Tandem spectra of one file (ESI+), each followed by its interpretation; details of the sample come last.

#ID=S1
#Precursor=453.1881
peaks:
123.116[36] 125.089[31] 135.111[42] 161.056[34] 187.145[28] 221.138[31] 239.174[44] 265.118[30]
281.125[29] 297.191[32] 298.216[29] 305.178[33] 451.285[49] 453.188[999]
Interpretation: Ion formula probably C24H30NaO7+. Another ion of the same compound would help confirm this. Elutes at 5.4 min.

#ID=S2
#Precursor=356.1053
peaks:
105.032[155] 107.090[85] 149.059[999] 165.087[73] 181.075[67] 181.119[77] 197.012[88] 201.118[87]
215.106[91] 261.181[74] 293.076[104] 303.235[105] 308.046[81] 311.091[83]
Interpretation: Candidate ion formulas, none certain: C16H17F3N3OS+ 0.89. The first would be C16H16F3N3OS as [M+H]+. Assuming C16H17F3N3OS+: assigned ions: 308.046 C14H9F3N3S+, 215.106 C12H14F3+, 201.118 C10H15F2N2+, 181.075 C12H9N2+, 165.087 C6H14FN2S+. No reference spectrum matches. Elutes at 5.5 min.

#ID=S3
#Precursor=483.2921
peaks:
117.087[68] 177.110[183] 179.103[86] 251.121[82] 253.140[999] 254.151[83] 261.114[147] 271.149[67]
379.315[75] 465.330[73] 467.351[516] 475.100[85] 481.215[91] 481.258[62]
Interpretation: Ion formula probably C24H44NaO8+. This scan alone may not settle the call. Confidence 0.78. Elutes at 5.7 min.
Peak assignments: 271.149 C12H24NaO5+; 261.114 C15H17O4+; 253.140 C12H22NaO4+; 179.103 C9H16NaO2+

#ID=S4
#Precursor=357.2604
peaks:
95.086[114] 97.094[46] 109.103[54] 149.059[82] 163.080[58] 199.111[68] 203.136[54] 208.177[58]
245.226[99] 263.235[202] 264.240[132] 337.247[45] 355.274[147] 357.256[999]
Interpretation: Low-mass fragments fit 109.103 C8H13+, 95.086 C7H11+. No formula scored well. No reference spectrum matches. Elutes at 5.8 min.

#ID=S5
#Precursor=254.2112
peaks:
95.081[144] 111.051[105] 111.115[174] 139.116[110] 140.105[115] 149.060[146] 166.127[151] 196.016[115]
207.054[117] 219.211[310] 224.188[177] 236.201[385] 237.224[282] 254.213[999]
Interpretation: Ion formula probably C15H28NO2+. Some main peaks are unassigned, so the spectrum may be mixed. Elutes at 6.0 min.

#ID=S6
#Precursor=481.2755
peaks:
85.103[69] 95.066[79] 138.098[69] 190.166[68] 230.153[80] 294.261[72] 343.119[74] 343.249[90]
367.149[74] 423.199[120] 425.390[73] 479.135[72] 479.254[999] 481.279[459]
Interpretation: Ion formula probably C24H42NaO8+. Another ion of the same compound would help confirm this. Elutes at 7.5 min.

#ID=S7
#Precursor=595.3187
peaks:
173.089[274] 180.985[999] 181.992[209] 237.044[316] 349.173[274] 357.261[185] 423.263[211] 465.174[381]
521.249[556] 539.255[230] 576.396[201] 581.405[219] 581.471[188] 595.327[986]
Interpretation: Precursor loses C4H8 to 539.255. No formula scored well. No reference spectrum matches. Elutes at 7.6 min.

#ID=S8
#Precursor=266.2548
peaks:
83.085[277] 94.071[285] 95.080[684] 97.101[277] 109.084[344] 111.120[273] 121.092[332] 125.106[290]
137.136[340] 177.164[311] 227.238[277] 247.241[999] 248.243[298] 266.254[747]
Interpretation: Ion formula probably C18H33O+. What was isolated is the M+1 isotope of that ion. Elutes at 7.7 min.

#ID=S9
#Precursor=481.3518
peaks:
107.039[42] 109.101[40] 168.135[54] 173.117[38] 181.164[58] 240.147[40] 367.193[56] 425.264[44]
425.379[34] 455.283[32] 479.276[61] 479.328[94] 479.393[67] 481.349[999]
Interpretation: No formula scored well. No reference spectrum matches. Elutes at 7.8 min.

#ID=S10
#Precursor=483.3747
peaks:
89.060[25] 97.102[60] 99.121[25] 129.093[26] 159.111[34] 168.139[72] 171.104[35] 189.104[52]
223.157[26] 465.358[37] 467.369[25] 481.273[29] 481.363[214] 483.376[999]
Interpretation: Ion formula probably C30H52NaO3+. Another ion of the same compound would help confirm this. Elutes at 7.8 min.

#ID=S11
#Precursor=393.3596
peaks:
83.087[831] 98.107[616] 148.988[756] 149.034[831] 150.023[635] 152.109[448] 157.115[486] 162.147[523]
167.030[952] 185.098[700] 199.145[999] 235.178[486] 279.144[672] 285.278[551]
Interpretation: Low-mass fragments fit 162.147 C8H20NO2+, 83.087 C6H11+. No formula scored well. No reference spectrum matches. Elutes at 8.4 min.

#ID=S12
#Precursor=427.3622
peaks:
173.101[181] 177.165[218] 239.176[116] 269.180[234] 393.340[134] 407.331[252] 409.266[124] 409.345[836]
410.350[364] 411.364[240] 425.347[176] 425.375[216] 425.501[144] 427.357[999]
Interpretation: No formula scored well. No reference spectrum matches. Elutes at 8.7 min.

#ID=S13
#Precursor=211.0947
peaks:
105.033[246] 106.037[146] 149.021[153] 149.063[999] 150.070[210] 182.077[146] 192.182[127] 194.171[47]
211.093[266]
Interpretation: The ion is C11H15O4+. This scan alone may not settle the call. Some main peaks are unassigned, so the spectrum may be mixed. Elutes at 8.9 min.

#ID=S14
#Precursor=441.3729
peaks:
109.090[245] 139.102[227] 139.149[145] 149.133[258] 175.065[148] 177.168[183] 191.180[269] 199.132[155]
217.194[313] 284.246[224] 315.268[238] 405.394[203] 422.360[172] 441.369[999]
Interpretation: Ion formula probably C30H49O2+. Some main peaks are unassigned, so the spectrum may be mixed. Elutes at 9.0 min.

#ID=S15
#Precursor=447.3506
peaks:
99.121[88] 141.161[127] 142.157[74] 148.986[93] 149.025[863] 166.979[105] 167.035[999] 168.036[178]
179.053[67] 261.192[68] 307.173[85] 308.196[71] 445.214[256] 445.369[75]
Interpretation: Tentatively CC(CC(=O)OCC(C)(C)C)C1CCC2C3C(O)CC4CC(=O)CCC4(C)C3CCC12C or a related isomer (C28H46O4, [M+H]+). This scan alone may not settle the call. Confidence 0.56. Elutes at 9.1 min.
Peak assignments: 167.035 C8H7O4+; 149.025 C8H5O3+

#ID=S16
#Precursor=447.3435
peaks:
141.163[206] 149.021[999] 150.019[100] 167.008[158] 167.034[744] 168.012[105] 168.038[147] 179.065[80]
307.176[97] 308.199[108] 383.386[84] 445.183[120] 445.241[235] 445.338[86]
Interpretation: C28H47O4+; most likely C28H46O4 as [M+H]+. No structure assigned. Some main peaks are unassigned, so the spectrum may be mixed. Elutes at 9.2 min.

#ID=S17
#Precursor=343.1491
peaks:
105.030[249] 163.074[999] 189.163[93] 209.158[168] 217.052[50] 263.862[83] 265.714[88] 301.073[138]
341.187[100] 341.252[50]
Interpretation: The ion is C20H23O5+. This scan alone may not settle the call. Some main peaks are unassigned, so the spectrum may be mixed. Elutes at 9.8 min.

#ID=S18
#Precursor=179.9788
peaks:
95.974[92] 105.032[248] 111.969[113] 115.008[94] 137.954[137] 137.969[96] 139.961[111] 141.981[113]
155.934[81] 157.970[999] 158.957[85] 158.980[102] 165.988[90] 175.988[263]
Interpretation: Reads as inorganic or metal-containing ion. This scan alone may not settle the call. Confidence 0.78. Elutes at 10.0 min.

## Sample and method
Source: Homo sapiens
MS platform: maXis
Material: skin swab
Treatment: decomposition of donor body outdoors
Method: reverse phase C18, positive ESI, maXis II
Extract: 80% methanol
Clinical group: deceased
Data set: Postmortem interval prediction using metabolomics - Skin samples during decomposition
